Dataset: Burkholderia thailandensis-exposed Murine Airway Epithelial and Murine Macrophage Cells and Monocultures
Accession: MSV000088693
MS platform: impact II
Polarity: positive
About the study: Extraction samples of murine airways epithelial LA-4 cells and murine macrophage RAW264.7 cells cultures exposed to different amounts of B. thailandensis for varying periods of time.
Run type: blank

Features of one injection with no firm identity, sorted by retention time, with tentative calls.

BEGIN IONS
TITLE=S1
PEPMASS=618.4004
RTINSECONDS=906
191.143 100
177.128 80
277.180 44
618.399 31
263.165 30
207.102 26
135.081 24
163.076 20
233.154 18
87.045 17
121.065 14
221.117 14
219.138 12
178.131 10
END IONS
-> Ion C35H56NO8+, likely [M+NH4]+ of C35H52O8; structure open. Class: Benzene and substituted derivatives. (p = 0.93).
Ranked candidates for C35H52O8 [M+NH4]+: 0.06 COc1c(C)cc(CCC(=O)OCCOCCOCCOC(=O)CCc2cc(C)c(O)c(C(C)(C)C)c2)cc1C(C)(C)C | 0.05 CCC(C)(C)c1cc(CCC(=O)OCCOCCOCCOC(=O)CCc2cc(C)c(O)c(C(C)(C)C)c2)cc(C)c1O (in silico) | 0.03 Cc1cc(CCC(=O)OCCOCCOCCOC(=O)CCc2cc(C(C)(C)C)c(O)c(C)c2C)cc(C(C)(C)C)c1O (in silico) | 0.86 not listed
Annotated peaks: 87.045: C4H7O2+ | 121.065: C8H9O+ | 135.081: C9H11O+ | 163.076: C10H11O2+ | 177.128: C12H17O+ | 191.143: C13H19O+ | 207.102: C12H15O3+ | 219.138: C14H19O2+ | 221.117: C13H17O3+ | 233.154: C15H21O2+ | 263.165: C16H23O3+ | 277.180: C17H25O3+ | 618.399: C35H56NO8+ (precursor)

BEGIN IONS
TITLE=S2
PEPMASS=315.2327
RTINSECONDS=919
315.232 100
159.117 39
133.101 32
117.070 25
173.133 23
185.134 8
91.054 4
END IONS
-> Ion C21H31O2+, likely [M+H]+ of C21H30O2; structure open. (p = 0.77).
Ranked candidates for C21H30O2 [M+H]+: 0.22 CC(C)c1ccc2c(c1)CCC1C(C)(COC=O)CCCC21C | 0.07 C#CC12CCCC=C1C1(C)CCC3(OCCO3)C(C)(C)C1CC2 | 0.71 not listed
Annotated peaks: 91.054: C7H7+ | 117.070: C9H9+ | 133.101: C10H13+ | 159.117: C12H15+ | 173.133: C13H17+ | 315.232: C21H31O2+ (precursor)

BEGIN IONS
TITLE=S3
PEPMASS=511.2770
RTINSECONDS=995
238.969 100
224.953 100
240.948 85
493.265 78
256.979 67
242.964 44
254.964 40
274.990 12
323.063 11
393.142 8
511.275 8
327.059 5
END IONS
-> Tentative formulas, best first: C25H43N4O3S2+ 0.29. Precursor loses H2O to 493.265.

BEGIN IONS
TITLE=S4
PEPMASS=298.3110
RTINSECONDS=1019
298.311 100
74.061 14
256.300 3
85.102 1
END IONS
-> Ion C19H40NO+, likely [M+H]+ of C19H39NO; structure open. (p = 0.76).
Annotated peaks: 74.061: C3H8NO+ | 85.102: C6H13+ | 256.300: C17H38N+ (C2H2O lost) | 298.311: C19H40NO+ (precursor)

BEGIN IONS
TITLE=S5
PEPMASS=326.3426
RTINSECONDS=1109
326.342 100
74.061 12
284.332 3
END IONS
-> The ion is C21H44NO+. A better scan would help confirm this. (p = 0.95).
Annotated peaks: 74.061: C3H8NO+ | 284.332: C19H42N+ (C2H2O lost) | 326.342: C21H44NO+ (precursor)

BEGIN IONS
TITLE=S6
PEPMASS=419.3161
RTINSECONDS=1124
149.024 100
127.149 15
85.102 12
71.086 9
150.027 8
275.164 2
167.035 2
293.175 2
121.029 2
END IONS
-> [M+H]+ of C26H42O4; probably Diisononyl phthalate, CC(C)CCCCCCOC(=O)c1ccccc1C(=O)OCCCCCCC(C)C or a near isomer. Class: Benzene and substituted derivatives. (p = 0.75).
Ranked candidates for C26H42O4 [M+H]+: 0.75 Diisononyl phthalate, CC(C)CCCCCCOC(=O)c1ccccc1C(=O)OCCCCCCC(C)C | 0.08 Bis(3,5,5-trimethylhexyl) phthalate, CC(CCOC(=O)c1ccccc1C(=O)OCCC(C)CC(C)(C)C)CC(C)(C)C | 0.17 not listed
Annotated peaks: 71.086: C5H11+ | 85.102: C6H13+ | 127.149: C9H19+ | 149.024: C8H5O3+

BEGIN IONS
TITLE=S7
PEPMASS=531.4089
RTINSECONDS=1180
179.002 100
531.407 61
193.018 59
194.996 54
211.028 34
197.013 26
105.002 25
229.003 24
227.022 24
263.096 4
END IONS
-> Tentative composition C30H59O5S+. Class: Carboxylic acids and derivatives. A better scan would help confirm this. (p = 0.89).
Annotated peaks: 105.002: C3H5O2S+ | 179.002: C5H7O5S+ | 193.018: C6H9O5S+ | 263.096: C11H19O5S+ | 531.407: C30H59O5S+ (precursor)

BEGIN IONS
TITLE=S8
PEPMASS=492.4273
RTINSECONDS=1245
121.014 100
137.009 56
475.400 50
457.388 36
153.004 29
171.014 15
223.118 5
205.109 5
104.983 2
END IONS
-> Precursor loses NH3 to 475.400, H2O + NH3 to 457.388.

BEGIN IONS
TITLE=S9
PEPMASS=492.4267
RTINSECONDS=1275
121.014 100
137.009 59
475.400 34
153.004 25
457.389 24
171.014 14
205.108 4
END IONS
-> Precursor loses NH3 to 475.400, H2O + NH3 to 457.389.

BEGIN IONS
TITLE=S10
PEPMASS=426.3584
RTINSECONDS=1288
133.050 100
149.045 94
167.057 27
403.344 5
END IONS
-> Reads as siloxane background ion. (p = 0.95)
